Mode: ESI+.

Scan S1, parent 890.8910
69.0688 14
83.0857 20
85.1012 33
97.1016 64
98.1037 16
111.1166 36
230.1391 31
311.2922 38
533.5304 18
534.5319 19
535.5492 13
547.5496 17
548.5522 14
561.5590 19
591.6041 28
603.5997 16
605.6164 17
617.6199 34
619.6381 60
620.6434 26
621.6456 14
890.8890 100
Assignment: Small ions: 111.1166 C8H15+, 97.1016 C7H13+, 85.1012 C6H13+, 83.0857 C6H11+. Retention time: 12.1 min.

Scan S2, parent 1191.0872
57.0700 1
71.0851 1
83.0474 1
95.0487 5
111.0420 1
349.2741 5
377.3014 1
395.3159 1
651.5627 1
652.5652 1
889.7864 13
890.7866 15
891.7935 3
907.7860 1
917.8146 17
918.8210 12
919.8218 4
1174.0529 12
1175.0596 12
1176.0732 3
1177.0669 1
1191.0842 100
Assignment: Mass differences fit NH3 to 1174.0529. Small ions: 95.0487 C6H7O+, 71.0851 C5H11+, 57.0700 C4H9+. Retention time: 12.2 min.

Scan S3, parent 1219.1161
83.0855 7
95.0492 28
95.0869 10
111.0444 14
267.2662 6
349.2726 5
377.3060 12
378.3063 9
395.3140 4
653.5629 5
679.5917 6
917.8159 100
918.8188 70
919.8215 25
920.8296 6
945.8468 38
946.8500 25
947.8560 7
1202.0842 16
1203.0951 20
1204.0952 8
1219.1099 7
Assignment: Mass differences fit NH3 to 1202.0842. Small ions: 111.0444 C6H7O2+, 95.0492 C6H7O+, 83.0855 C6H11+. Retention time: 12.3 min.

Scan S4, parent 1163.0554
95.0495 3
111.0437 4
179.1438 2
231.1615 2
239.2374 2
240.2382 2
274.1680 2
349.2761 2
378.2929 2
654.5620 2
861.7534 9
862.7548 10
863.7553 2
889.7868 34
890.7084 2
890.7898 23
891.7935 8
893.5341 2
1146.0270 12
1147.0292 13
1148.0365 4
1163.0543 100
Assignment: Mass differences fit NH3 to 1146.0270. Small ions: 111.0437 C6H7O2+, 95.0495 C6H7O+. Retention time: 12.2 min.

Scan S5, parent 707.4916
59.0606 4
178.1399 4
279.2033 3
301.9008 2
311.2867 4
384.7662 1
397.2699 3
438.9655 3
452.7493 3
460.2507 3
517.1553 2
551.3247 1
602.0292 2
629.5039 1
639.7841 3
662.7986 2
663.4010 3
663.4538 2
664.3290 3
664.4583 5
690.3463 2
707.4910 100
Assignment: Small ions: 59.0606 C2H7N2+. Retention time: 12.6 min.

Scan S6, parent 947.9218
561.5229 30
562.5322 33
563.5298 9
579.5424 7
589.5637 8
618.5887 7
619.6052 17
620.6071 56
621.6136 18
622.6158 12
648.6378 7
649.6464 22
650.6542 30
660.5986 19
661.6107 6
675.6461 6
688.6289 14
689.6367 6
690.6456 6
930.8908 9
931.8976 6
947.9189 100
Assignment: Best ion formula, uncertain: C61H120NO5+. Retention time: 12.1 min.

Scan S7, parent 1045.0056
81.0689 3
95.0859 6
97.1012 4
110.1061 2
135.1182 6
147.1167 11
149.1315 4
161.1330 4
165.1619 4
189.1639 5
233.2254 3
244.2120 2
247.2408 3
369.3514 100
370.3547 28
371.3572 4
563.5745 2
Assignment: Small ions: 147.1167 C11H15+, 95.0859 C7H11+. Retention time: 12.4 min.

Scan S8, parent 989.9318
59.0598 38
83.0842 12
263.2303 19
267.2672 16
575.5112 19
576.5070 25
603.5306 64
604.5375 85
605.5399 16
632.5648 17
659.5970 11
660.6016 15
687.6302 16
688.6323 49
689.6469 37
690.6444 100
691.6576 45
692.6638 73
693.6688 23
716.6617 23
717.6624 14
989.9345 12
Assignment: Ion formula C63H122NO6+; adduct and structure open. The selected precursor is its M+1 isotope peak. Retention time: 12.1 min.

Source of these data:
Method: lipidomics CSH positive MS/MS
Run type: pooled QC
Data set: Metabolomics Workbench ST000354 - GNPS - Metabolite comparison of mouse gastric tissue and glands
